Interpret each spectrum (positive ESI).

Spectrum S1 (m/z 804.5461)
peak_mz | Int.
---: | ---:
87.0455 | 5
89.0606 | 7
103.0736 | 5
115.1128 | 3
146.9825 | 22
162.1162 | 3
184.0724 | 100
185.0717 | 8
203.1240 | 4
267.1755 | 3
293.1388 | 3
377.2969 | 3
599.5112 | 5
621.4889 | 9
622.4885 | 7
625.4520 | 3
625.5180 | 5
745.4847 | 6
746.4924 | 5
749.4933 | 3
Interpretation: Probably PC 38:7, C46H78NO8P, as [M+H]+. Estimated probability 0.89. Retention 526 s.
Assigned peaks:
745.4847 C43H70O8P+ loss of C3H9N

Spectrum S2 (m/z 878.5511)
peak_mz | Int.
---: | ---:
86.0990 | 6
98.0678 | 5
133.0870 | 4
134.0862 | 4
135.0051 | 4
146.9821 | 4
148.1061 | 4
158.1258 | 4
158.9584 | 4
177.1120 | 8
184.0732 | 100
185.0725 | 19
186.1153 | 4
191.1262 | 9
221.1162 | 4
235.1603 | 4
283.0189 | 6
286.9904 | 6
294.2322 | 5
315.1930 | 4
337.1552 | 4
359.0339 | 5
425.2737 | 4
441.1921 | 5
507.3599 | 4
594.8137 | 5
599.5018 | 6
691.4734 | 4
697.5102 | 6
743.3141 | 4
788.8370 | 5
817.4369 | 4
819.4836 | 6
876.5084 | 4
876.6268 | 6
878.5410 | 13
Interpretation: Tentative composition C48H81NO11P+. Estimated probability 0.64. Retention 522 s.
Assigned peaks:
819.4836 C45H72O11P+ loss of C3H9N
691.4734 C40H68O7P+ loss of C8H13NO4
599.5018 C39H67O4+
337.1552 C18H26O4P+
315.1930 C13H32O6P+
221.1162 C13H17O3+

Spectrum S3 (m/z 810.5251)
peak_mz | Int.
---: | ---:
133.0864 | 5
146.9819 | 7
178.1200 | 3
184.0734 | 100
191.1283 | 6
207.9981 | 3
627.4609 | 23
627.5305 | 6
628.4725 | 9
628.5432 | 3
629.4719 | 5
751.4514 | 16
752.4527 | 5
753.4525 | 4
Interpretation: Likely formula C44H76NO10P ([M+H]+, ion C44H77NO10P+). Likely class: Glycerophospholipids. This scan alone may not settle the call. Estimated probability 0.75. Retention 550 s.
Possible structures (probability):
PC(DiMe(9,3)/DiMe(9,3)), CCCc1oc(CCCCCCCCC(=O)OCC(COP(=O)(O)OCC[N+](C)(C)C)OC(=O)CCCCCCCCc2oc(CCC)c(C)c2C)c(C)c1C as [M]+, p=0.16
CCCCCCCCCCCCCCCC(=O)OCC(COP(=O)(O)OCC[N+](C)(C)C)OC(=O)CCCC=CCC1C=CC(=O)C1=CC1OC1CCCCC as [M+H]+, p=0.09
CCCCCC(=O)C=CC=CCCCCCCCC(=O)OC(COC(=O)CCCCCCCCc1oc(CCC)c(C)c1C)COP(=O)(O)OCC[N+](C)(C)C as [M+H]+, p=0.06
CCCCCC=CCC1C=CC(=O)C1=CC1OC1CCCC(=O)OC(COC(=O)CCCCCCCCCCCCCCC)COP(=O)(O)OCC[N+](C)(C)C as [M]+, p=0.06
CCCCCC(=O)C=CC=CCCCCCCCC(=O)OCC(COP(=O)(O)OCC[N+](C)(C)C)OC(=O)CCCCCCCCc1oc(CCC)c(C)c1C as [M+H]+, p=0.06
not listed, p=0.57
Assigned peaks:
751.4514 C41H68O10P+ loss of C3H9N
191.1283 C9H19O4+

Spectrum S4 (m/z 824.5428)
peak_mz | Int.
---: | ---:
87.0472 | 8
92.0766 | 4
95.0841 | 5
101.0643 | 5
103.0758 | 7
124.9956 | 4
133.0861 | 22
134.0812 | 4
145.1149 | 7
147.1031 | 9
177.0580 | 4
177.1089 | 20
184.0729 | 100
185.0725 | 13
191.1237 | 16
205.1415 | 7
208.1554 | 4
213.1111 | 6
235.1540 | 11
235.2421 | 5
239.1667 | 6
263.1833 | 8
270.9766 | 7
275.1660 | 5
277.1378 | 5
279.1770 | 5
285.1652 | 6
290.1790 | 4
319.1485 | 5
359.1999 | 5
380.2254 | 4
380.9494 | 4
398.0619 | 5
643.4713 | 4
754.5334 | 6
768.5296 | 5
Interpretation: Tentative composition C45H79NO10P+. This scan alone may not settle the call. Estimated probability 0.67. Retention 546 s.
Assigned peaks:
754.5334 C42H77NO8P+ loss of C3H2O2
380.2254 C24H30NO3+
285.1652 C22H21+
279.1770 C20H23O+
275.1660 C17H23O3+
235.2421 C17H31+
235.1540 C11H23O5+
213.1111 C11H17O4+
208.1554 C9H22NO4+
147.1031 C7H15O3+
134.0812 C5H12NO3+
103.0758 C5H11O2+

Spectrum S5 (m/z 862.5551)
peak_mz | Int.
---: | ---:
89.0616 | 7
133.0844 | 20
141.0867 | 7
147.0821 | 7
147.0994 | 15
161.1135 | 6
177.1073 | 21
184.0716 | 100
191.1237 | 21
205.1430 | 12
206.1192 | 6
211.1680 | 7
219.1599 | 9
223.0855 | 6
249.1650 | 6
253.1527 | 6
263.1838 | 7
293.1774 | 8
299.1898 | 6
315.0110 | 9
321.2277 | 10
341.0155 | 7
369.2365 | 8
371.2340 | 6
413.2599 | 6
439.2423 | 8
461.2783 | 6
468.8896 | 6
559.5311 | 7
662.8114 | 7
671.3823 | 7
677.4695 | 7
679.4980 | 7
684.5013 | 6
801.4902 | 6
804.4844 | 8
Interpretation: Tentative composition C48H81NO10P+. Retention 560 s.

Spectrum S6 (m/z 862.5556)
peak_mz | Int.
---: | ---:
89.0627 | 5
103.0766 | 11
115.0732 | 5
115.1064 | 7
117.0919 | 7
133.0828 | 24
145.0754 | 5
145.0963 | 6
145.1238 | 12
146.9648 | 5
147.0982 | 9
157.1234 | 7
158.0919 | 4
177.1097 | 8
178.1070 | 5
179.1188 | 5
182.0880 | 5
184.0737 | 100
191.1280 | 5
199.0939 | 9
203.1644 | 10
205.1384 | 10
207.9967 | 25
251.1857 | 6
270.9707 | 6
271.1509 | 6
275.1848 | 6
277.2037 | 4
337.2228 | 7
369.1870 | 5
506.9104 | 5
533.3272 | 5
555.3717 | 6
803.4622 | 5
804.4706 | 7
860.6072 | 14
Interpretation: Tentative composition C48H81NO10P+. Likely class: Glycerophospholipids. Estimated probability 0.64. Retention 556 s.
Assigned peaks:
555.3717 C34H51O6+
369.1870 C26H25O2+
337.2228 C16H33O7+
275.1848 C14H27O5+
251.1857 C12H27O5+
203.1644 C11H23O3+
191.1280 C9H19O4+
178.1070 C7H16NO4+
157.1234 C9H17O2+
145.1238 C8H17O2+
117.0919 C6H13O2+
103.0766 C5H11O2+

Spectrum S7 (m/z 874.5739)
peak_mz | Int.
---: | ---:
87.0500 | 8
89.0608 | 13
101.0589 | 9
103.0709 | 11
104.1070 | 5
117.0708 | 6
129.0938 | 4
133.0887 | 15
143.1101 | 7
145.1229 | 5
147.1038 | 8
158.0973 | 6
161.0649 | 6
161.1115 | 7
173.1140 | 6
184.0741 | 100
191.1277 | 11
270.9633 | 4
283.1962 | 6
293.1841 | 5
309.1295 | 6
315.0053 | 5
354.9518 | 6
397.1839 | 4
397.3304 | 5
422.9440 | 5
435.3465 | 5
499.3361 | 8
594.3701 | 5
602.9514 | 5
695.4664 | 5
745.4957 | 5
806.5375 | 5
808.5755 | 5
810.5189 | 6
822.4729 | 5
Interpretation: Likely formula C46H84NO12P ([M+H]+, ion C46H85NO12P+). Estimated probability 0.74. Retention 545 s.
Possible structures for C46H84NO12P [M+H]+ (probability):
CCCCCCCCC=CCCCCCCCC(=O)OCC(COP(=O)([O-])OCC[N+](C)(C)C)OC(=O)CCCC=CCC1C(O)CC(O)OC1C=CC(O)CCCCC, p=0.04
CCC=CCC(O)C=CC1OC(O)CC(O)C1CC=CCCCC(=O)OC(COC(=O)CCCCCCCCCCCCCCCCC)COP(=O)([O-])OCC[N+](C)(C)C, p=0.03
CCCCCCCCCCCCCCCCCC(=O)OCC(COP(=O)([O-])OCC[N+](C)(C)C)OC(=O)CCCC=CCC1C2CC(OO2)C1C=CC(CCCCC)OO, p=0.03
not listed, p=0.90
Assigned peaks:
808.5755 C42H83NO11P+ loss of C4H2O
695.4664 C39H68O8P+ loss of C7H17NO4
435.3465 C27H47O4+
397.3304 C24H45O4+
315.0053 C15H8O6P+
309.1295 C23H17O+
191.1277 C9H19O4+
158.0973 C11H12N+
145.1229 C8H17O2+
117.0708 C9H9+
104.1070 C5H14NO+
101.0589 C5H9O2+

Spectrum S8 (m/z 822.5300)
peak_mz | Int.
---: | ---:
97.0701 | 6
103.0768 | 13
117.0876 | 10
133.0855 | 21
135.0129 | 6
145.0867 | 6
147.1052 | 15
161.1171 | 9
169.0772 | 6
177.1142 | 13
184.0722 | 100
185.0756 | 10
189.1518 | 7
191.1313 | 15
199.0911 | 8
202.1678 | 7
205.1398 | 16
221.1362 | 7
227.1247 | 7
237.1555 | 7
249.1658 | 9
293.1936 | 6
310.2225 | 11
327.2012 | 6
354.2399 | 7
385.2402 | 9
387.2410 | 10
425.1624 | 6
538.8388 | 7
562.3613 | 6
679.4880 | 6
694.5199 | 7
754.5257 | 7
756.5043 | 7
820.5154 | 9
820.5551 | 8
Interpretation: A weak lead: PS 39:6, C45H76NO10P, [M+H]+. This scan alone may not settle the call. Estimated probability 0.59. Retention 548 s.
Assigned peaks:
694.5199 C40H73NO6P+ loss of C5H4O4
354.2399 C16H37NO5P+
310.2225 C14H32NO6+
249.1658 C19H21+
191.1313 C12H17NO+•
161.1171 C8H17O3+
147.1052 C10H13N+•
145.0867 C7H13O3+

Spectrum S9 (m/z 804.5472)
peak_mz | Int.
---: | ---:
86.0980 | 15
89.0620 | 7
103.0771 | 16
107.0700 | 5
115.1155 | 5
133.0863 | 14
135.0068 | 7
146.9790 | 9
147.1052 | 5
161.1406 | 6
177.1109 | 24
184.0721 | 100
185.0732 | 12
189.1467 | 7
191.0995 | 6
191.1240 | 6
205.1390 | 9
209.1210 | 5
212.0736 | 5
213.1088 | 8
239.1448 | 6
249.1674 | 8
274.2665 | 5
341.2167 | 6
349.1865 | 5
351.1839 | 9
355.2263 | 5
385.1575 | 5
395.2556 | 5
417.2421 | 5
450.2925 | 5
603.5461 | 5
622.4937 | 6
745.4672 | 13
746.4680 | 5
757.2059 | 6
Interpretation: Tentative composition C46H79NO8P+. Likely class: Glycerophospholipids. Estimated probability 0.80. Retention 546 s.
Assigned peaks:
239.1448 C17H19O+
107.0700 C4H11O3+

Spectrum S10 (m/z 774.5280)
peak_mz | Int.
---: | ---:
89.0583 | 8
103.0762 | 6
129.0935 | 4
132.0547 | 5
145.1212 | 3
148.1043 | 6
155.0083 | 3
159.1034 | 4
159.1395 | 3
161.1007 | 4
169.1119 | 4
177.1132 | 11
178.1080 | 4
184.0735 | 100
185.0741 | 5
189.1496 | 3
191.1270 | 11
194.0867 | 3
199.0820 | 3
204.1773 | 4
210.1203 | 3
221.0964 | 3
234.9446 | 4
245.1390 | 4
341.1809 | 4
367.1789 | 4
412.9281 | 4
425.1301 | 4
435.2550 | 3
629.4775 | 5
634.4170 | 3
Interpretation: A weak lead: PS 35:2, C41H76NO10P, [M+H]+. This scan alone may not settle the call. Estimated probability 0.65. Retention 518 s.
Assigned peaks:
191.1270 C9H19O4+
103.0762 C5H11O2+

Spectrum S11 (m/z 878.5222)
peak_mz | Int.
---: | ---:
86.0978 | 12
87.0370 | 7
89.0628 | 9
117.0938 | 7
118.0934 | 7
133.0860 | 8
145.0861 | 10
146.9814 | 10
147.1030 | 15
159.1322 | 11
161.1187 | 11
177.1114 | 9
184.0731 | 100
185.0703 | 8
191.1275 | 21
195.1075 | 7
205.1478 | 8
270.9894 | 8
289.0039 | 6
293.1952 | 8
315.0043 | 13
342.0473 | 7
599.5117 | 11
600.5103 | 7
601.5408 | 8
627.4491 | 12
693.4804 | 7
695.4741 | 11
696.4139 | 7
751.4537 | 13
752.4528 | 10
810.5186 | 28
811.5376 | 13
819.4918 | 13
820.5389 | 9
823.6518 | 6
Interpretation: Low-mass fragments fit 86.0978 C5H12N+. Retention 556 s.

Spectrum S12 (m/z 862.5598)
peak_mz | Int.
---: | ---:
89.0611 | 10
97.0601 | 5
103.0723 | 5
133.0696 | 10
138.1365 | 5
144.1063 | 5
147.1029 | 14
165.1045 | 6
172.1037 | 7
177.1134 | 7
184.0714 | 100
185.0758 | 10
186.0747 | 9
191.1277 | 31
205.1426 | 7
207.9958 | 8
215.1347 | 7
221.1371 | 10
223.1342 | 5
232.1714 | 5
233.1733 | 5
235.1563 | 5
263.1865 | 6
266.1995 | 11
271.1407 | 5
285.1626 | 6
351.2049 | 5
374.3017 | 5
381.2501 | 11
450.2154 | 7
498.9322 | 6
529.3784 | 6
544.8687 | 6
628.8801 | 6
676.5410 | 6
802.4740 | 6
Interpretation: Tentative composition C48H81NO10P+. This scan alone may not settle the call. Retention 553 s.

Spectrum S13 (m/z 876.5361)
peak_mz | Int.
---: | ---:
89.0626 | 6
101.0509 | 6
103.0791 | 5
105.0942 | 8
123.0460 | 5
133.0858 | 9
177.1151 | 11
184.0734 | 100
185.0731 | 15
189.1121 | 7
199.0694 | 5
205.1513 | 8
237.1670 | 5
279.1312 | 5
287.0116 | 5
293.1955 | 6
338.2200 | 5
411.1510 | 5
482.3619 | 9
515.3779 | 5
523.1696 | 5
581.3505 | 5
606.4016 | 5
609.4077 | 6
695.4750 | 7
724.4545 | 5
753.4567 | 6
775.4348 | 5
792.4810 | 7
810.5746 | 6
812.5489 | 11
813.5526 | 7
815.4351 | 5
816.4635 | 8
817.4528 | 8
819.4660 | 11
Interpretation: Tentative composition C48H79NO11P+. Estimated probability 0.58. Retention 532 s.
Possible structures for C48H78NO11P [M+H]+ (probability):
CCC=CCC(O)C=CC=CC=CC(O)CC=CCC=CCCC(=O)OCC(COP(=O)([O-])OCC[N+](C)(C)C)OC(=O)CCCCCCCCc1oc(CCC)c(C)c1C, p=0.10
CCC=CCC(O)C=CC=CCC=CC=CC(O)C=CCCCC(=O)OC(COC(=O)CCCCCCCCc1oc(CCC)c(C)c1C)COP(=O)([O-])OCC[N+](C)(C)C, p=0.07
CCC=CCC(O)C=CC=CCC=CC=CC(O)C=CCCCC(=O)OCC(COP(=O)([O-])OCC[N+](C)(C)C)OC(=O)CCCCCCCCc1oc(CCC)c(C)c1C, p=0.03
not listed, p=0.80
Assigned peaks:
819.4660 C44H70NO11P+•
792.4810 C43H71NO10P+ loss of C5H8O
609.4077 C38H58O4P+
581.3505 C35H49O7+
523.1696 C25H32O10P+
338.2200 C15H32NO7+
293.1955 C14H29O6+
287.0116 C14H8O5P+
189.1121 C9H17O4+
177.1151 C11H15NO+•

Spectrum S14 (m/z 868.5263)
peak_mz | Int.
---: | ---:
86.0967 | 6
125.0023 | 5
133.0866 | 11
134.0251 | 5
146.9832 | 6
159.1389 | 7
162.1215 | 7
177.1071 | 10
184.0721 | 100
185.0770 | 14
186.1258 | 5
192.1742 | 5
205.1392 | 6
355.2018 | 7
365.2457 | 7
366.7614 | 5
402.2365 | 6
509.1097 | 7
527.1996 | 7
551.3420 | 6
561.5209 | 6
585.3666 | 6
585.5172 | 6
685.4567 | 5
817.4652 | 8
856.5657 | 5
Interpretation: Tentative composition C46H79NO12P+. Likely class: Glycerophospholipids. Estimated probability 0.56. Retention 518 s.
Assigned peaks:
355.2018 C19H32O4P+
192.1742 C13H22N+
159.1389 C9H19O2+
146.9832 C4H4O4P+
134.0251 C7H4NO2+
86.0967 C5H12N+

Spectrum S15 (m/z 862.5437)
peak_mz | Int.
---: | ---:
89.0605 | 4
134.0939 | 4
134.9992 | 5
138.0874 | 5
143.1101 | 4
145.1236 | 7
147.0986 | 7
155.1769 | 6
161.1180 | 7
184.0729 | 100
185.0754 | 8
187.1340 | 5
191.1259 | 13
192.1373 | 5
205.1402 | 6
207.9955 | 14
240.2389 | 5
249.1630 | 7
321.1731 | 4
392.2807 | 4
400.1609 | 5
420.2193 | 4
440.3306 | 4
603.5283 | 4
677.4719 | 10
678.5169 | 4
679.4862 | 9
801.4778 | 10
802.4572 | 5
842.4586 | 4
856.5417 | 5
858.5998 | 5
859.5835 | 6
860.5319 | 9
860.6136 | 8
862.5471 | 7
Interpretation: A weak lead: PC 40:9;O2, C48H78NO10P, [M+H]+. The selected precursor is its M+2 isotope peak. Estimated probability 0.64. Retention 530 s.

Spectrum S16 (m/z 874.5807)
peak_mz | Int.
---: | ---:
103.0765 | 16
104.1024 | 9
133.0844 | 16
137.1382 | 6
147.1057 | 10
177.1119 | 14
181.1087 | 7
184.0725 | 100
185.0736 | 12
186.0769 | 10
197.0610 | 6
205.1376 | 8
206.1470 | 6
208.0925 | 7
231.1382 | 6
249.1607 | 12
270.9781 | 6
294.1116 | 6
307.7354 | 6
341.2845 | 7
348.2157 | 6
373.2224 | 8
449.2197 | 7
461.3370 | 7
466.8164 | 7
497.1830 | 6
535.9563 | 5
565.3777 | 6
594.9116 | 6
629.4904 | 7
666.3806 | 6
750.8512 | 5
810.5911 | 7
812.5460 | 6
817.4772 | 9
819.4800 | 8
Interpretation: Tentative composition C46H85NO12P+. This scan alone may not settle the call. Estimated probability 0.74. Retention 537 s.
Assigned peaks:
812.5460 C44H79NO10P+ loss of C2H6O2
565.3777 C32H53O8+
497.1830 C20H34O12P+
449.2197 C24H33O8+
373.2224 C19H33O7+
348.2157 C20H30NO4+
341.2845 C24H37O+
249.1607 C12H26O3P+
231.1382 C15H19O2+
197.0610 C13H9O2+
181.1087 C7H17O5+
103.0765 C5H11O2+

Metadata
Species: Mus musculus
Acquired on: maXis 4G
Study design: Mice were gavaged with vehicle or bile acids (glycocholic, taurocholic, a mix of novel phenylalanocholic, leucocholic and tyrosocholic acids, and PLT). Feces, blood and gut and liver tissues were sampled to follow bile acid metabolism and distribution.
Sample metadata: treatment: glycocholic acid gavage; extract: methanol-water (7:3); material: blood
Project: Bile acids gavage experiment
MassIVE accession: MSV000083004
